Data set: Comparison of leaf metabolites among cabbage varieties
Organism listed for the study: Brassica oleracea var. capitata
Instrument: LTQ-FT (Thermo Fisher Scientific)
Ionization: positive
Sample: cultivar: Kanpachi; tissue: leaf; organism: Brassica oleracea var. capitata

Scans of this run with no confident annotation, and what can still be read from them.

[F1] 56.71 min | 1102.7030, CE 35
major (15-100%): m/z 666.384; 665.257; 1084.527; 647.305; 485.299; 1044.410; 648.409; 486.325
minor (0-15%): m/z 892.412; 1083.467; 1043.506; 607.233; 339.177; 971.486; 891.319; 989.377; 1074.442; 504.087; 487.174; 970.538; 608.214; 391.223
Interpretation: Tentatively Aureobasidin A, CCC(C)C1NC(=O)C2CCCN2C(=O)C(Cc2ccccc2)N(C)C(=O)C(Cc2ccccc2)NC(=O)C(C(C)C)N(C)C(=O)C(C(C)CC)OC(=O)C(C(C)(C)O)N(C)C(=O)C(CC(C)C)NC(=O)C(C(C)C)N(C)C1=O or a related isomer (C60H92N8O11, [M+H]+). The selected precursor is its M+1 isotope peak. Estimated probability 0.52.

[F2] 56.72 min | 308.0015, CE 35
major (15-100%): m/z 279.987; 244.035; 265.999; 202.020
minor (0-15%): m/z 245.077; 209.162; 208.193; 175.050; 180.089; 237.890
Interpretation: Likely inorganic or metal-containing ion. A better scan would help confirm this. Estimated probability 0.78.

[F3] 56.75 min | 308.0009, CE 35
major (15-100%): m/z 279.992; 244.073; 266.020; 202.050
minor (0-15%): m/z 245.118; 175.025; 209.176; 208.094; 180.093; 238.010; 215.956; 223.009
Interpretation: Likely inorganic or metal-containing ion. A better scan would help confirm this. Estimated probability 0.78.

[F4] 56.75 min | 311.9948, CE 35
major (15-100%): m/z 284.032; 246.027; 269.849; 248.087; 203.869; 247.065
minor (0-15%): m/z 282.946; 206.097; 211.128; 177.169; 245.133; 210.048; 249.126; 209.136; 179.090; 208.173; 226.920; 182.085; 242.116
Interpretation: Likely inorganic or metal-containing ion. A better scan would help confirm this. Estimated probability 0.78.

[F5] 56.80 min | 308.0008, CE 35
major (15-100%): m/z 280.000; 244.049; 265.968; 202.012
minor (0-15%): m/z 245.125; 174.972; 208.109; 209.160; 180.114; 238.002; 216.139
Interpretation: Likely metal adduct ion. Estimated probability 0.55.

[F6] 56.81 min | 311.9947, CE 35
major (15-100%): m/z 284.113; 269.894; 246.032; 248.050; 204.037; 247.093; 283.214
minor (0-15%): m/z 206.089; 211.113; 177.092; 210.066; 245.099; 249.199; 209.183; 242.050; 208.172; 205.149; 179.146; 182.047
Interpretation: Likely metal adduct ion. A better scan would help confirm this. Estimated probability 0.69.

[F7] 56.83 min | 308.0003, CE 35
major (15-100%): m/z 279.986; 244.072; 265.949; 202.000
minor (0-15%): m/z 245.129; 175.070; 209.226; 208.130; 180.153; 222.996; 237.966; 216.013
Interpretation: Likely inorganic or metal-containing ion. A better scan would help confirm this. Estimated probability 0.78.

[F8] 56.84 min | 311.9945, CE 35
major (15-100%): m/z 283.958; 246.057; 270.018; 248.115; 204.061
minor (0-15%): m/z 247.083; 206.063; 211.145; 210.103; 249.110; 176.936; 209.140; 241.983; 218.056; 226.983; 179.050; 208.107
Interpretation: Likely inorganic or metal-containing ion. A better scan would help confirm this. Estimated probability 0.78.

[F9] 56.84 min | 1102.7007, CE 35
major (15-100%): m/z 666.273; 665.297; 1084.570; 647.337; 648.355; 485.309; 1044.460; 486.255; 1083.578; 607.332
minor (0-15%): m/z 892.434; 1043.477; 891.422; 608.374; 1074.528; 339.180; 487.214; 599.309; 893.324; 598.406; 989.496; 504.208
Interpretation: Tentatively Aureobasidin A, CCC(C)C1NC(=O)C2CCCN2C(=O)C(Cc2ccccc2)N(C)C(=O)C(Cc2ccccc2)NC(=O)C(C(C)C)N(C)C(=O)C(C(C)CC)OC(=O)C(C(C)(C)O)N(C)C(=O)C(CC(C)C)NC(=O)C(C(C)C)N(C)C1=O or a related isomer (C60H92N8O11, [M+H]+). The selected precursor is its M+1 isotope peak. Estimated probability 0.52.

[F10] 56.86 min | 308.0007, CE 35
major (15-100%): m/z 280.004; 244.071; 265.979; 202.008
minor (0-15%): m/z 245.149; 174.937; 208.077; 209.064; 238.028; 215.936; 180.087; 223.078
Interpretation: Likely inorganic or metal-containing ion. A better scan would help confirm this. Estimated probability 0.78.

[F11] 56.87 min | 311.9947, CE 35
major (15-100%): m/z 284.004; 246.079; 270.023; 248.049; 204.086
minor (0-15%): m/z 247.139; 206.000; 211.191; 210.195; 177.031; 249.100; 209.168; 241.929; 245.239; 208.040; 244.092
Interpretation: Likely metal adduct ion. A better scan would help confirm this. Estimated probability 0.69.

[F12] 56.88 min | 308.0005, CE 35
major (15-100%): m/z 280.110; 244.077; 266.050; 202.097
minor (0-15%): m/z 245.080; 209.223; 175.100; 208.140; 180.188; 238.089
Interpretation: Likely inorganic or metal-containing ion. A better scan would help confirm this. Estimated probability 0.78.

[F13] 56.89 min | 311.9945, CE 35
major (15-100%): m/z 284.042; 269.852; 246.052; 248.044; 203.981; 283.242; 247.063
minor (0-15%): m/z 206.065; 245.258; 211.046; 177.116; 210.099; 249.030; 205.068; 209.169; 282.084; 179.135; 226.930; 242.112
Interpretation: Likely inorganic or metal-containing ion. A better scan would help confirm this. Estimated probability 0.78.

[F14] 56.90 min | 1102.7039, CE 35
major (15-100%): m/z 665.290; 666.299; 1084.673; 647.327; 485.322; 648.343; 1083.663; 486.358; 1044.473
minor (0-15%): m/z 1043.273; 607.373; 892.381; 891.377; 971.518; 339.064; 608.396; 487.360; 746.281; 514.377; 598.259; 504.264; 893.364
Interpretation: Tentatively Aureobasidin A, CCC(C)C1NC(=O)C2CCCN2C(=O)C(Cc2ccccc2)N(C)C(=O)C(Cc2ccccc2)NC(=O)C(C(C)C)N(C)C(=O)C(C(C)CC)OC(=O)C(C(C)(C)O)N(C)C(=O)C(CC(C)C)NC(=O)C(C(C)C)N(C)C1=O or a related isomer (C60H92N8O11, [M+H]+). The selected precursor is its M+1 isotope peak. Estimated probability 0.52.

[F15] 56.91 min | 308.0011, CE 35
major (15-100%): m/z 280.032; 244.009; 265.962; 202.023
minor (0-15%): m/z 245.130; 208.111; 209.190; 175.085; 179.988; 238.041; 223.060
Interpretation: Likely inorganic or metal-containing ion. A better scan would help confirm this. Estimated probability 0.78.

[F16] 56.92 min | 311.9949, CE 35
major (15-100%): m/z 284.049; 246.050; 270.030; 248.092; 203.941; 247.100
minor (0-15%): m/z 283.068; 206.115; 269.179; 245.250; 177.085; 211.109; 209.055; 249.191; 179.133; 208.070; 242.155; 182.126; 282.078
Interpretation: Likely inorganic or metal-containing ion. A better scan would help confirm this. Estimated probability 0.78.

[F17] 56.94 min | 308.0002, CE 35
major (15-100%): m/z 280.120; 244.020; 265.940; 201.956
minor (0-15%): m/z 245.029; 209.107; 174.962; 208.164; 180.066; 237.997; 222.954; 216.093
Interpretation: Likely inorganic or metal-containing ion. A better scan would help confirm this. Estimated probability 0.78.

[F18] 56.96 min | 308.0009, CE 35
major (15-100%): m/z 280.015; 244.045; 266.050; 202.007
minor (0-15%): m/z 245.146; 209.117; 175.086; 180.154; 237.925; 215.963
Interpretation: Likely inorganic or metal-containing ion. A better scan would help confirm this. Estimated probability 0.78.

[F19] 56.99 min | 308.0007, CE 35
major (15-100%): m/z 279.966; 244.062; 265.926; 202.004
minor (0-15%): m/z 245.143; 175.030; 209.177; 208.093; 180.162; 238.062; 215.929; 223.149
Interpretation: Likely inorganic or metal-containing ion. A better scan would help confirm this. Estimated probability 0.78.

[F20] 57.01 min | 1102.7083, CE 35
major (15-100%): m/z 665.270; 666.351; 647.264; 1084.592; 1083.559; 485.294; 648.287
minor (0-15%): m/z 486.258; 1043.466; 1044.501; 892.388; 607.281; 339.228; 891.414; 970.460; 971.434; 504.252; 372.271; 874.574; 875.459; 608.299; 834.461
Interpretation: [M+H]+ of C60H92N8O11; probably Aureobasidin A, CCC(C)C1NC(=O)C2CCCN2C(=O)C(Cc2ccccc2)N(C)C(=O)C(Cc2ccccc2)NC(=O)C(C(C)C)N(C)C(=O)C(C(C)CC)OC(=O)C(C(C)(C)O)N(C)C(=O)C(CC(C)C)NC(=O)C(C(C)C)N(C)C1=O or a near isomer. The selected precursor is its M+1 isotope peak. Estimated probability 0.84.
